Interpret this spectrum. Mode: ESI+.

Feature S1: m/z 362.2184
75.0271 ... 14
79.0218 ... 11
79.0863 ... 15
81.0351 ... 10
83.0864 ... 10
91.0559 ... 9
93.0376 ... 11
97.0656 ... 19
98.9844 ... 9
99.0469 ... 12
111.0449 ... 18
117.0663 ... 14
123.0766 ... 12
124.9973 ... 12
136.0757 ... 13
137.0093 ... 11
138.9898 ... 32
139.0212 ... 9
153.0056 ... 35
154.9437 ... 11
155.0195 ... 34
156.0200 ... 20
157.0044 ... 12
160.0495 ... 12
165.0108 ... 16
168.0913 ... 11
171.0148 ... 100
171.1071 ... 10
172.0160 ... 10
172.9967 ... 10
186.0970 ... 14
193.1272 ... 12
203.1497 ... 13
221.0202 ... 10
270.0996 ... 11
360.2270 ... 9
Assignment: Fragments with one fitting formula: 83.0864 C6H11+, 81.0351 C5H5O+. No confident formula. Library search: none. Retention time: 2.7 min.

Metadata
Acquired on: maXis
Run type: blank
Study: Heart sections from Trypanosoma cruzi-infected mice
